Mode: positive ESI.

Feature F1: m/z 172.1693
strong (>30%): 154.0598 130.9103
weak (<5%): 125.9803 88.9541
Best ion formula, uncertain: C10H22NO+. A better scan would help confirm this. Some main peaks are unassigned, so the spectrum may be mixed. RT 6.5 min. CE 35.

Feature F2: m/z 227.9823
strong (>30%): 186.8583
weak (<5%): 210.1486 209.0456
Reads as inorganic or metal-containing ion. A better scan would help confirm this. Confidence 0.78. RT 6.5 min. CE 35.

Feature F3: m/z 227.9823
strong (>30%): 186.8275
Reads as inorganic or metal-containing ion. Confidence 0.80. RT 6.6 min. CE 35.

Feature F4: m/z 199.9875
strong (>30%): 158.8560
Reads as inorganic or metal-containing ion. Confidence 0.80. RT 7.4 min. CE 35.

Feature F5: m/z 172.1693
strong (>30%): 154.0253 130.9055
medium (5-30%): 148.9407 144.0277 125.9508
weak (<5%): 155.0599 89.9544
Best ion formula, uncertain: C10H22NO+. A better scan would help confirm this. Some main peaks are unassigned, so the spectrum may be mixed. RT 7.3 min. CE 35.

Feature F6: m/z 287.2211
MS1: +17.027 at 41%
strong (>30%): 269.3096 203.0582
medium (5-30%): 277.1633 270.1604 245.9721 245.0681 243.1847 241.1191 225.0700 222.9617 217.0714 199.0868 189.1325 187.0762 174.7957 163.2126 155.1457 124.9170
Best ion formula, uncertain: C16H31O4+. Some main peaks are unassigned, so the spectrum may be mixed. RT 7.3 min. CE 35.

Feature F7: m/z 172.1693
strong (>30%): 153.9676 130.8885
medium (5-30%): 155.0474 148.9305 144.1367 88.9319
Best ion formula, uncertain: C10H22NO+. A better scan would help confirm this. Some main peaks are unassigned, so the spectrum may be mixed. RT 6.9 min. CE 35.

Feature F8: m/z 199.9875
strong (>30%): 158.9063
Reads as inorganic or metal-containing ion. Confidence 0.80. RT 6.9 min. CE 35.

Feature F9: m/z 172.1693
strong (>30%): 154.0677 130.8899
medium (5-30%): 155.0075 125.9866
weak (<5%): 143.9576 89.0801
Best ion formula, uncertain: C10H22NO+. A better scan would help confirm this. Some main peaks are unassigned, so the spectrum may be mixed. The spectrum may be mixed. RT 6.9 min. CE 35.

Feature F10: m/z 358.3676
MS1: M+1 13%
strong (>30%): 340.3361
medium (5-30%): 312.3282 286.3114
Best ion formula, uncertain: C22H48NO2+. RT 7.0 min. CE 35.

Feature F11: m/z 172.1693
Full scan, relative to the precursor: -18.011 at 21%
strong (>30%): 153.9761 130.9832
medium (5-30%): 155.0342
Best ion formula, uncertain: C10H22NO+. Some main peaks are unassigned, so the spectrum may be mixed. RT 6.4 min. CE 35.

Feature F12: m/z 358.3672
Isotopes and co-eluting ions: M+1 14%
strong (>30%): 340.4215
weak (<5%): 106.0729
Best ion formula, uncertain: C22H48NO2+. A better scan would help confirm this. Some main peaks are unassigned, so the spectrum may be mixed. RT 6.5 min. CE 35.

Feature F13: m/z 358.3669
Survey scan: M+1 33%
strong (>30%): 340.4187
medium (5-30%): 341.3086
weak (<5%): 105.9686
Best ion formula, uncertain: C22H48NO2+. A better scan would help confirm this. Some main peaks are unassigned, so the spectrum may be mixed. RT 6.6 min. CE 35.

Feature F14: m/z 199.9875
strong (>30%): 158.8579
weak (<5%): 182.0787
Reads as inorganic or metal-containing ion. A better scan would help confirm this. Confidence 0.78. RT 7.3 min. CE 35.

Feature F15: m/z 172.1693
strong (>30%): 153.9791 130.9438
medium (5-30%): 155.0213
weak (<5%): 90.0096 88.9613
Best ion formula, uncertain: C10H22NO+. Some main peaks are unassigned, so the spectrum may be mixed. The spectrum may be mixed. RT 7.2 min. CE 35.

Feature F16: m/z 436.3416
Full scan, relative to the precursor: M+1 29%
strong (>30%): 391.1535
Best ion formula, uncertain: C26H46NO4+. Some main peaks are unassigned, so the spectrum may be mixed. RT 7.4 min. CE 35.

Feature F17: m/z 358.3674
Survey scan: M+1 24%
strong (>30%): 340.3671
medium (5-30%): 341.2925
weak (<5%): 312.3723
Best ion formula, uncertain: C22H48NO2+. Some main peaks are unassigned, so the spectrum may be mixed. RT 7.4 min. CE 35.

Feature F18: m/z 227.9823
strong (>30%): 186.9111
Reads as inorganic or metal-containing ion. A better scan would help confirm this. Confidence 0.78. RT 7.0 min. CE 35.

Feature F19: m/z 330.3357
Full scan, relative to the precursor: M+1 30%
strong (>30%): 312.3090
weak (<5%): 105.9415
Best ion formula, uncertain: C20H44NO2+. A better scan would help confirm this. Some main peaks are unassigned, so the spectrum may be mixed. RT 6.4 min. CE 35.

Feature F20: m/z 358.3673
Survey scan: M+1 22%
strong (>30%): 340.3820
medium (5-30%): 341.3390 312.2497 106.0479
Best ion formula, uncertain: C22H48NO2+. Some main peaks are unassigned, so the spectrum may be mixed. RT 7.0 min. CE 35.

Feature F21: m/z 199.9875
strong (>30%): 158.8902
Reads as inorganic or metal-containing ion. A better scan would help confirm this. Confidence 0.78. RT 6.9 min. CE 35.

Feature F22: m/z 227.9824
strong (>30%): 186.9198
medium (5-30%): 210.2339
Reads as inorganic or metal-containing ion. A better scan would help confirm this. Confidence 0.78. The spectrum may be mixed. RT 7.4 min. CE 35.

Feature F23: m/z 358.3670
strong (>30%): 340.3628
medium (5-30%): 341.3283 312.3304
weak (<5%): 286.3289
Best ion formula, uncertain: C22H48NO2+. A better scan would help confirm this. Some main peaks are unassigned, so the spectrum may be mixed. RT 7.5 min. CE 35.

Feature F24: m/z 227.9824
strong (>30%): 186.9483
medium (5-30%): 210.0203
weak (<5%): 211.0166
Reads as inorganic or metal-containing ion. A better scan would help confirm this. Confidence 0.78. RT 7.0 min. CE 35.

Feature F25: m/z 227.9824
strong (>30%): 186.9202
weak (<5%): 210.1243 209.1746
Reads as inorganic or metal-containing ion. A better scan would help confirm this. Confidence 0.78. RT 7.4 min. CE 35.

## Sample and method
Listed for the study as a whole: Petroselinum crispum, blank sample
Acquired on: LTQ-FT (Thermo Fisher Scientific)
This injection: organism: Petroselinum crispum; treatment: greenhouse grown, 15N labeled; tissue: shoot; cultivar: Paramount
Dataset: LC-MS analysis of parsley
Accession: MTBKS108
